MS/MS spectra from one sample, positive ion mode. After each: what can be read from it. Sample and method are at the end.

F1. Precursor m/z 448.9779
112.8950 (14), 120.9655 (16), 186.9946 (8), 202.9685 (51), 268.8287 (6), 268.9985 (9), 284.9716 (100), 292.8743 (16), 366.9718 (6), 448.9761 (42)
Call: Reads as inorganic or metal-containing ion. Eluted at 24 s.

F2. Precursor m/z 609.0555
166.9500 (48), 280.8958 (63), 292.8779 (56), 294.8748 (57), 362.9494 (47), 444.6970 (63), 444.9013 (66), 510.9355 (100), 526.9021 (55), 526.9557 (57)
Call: Reads as inorganic or metal-containing ion. Eluted at 23 s.

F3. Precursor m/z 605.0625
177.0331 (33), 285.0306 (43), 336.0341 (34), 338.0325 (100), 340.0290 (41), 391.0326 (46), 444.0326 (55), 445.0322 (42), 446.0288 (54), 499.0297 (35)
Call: Reads as inorganic or metal-containing ion. A better scan would help confirm this. Eluted at 21 s.

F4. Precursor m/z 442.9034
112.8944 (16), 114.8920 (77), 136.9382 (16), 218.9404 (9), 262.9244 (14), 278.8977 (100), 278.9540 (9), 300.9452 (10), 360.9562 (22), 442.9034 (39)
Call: Reads as inorganic or metal-containing ion. Eluted at 24 s.

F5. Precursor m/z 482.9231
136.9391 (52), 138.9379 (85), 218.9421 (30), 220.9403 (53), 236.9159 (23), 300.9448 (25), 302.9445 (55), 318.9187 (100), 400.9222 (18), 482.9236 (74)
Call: Reads as inorganic or metal-containing ion. Eluted at 25 s.

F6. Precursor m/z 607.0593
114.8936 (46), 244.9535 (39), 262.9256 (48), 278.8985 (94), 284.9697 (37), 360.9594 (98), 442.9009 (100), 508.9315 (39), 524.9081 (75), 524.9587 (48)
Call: Reads as inorganic or metal-containing ion. Eluted at 23 s.

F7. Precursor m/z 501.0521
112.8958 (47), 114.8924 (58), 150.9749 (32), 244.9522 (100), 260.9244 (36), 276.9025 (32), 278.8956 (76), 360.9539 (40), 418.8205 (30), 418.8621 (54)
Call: Reads as inorganic or metal-containing ion. A better scan would help confirm this. Eluted at 23 s.

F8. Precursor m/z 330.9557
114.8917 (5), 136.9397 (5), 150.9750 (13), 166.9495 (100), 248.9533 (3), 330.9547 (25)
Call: Reads as inorganic or metal-containing ion. Eluted at 24 s.

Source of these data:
Study design: Lipidomics of retinal exudates in Coats disease, comparing subretinal fluid and cyst/blood-derived material with plasma from patients and a control. Pooled plasma, lipid standards and experiment pools serve as quality and reference samples.
Run type: pooled QC
Method: positive mode
Dataset: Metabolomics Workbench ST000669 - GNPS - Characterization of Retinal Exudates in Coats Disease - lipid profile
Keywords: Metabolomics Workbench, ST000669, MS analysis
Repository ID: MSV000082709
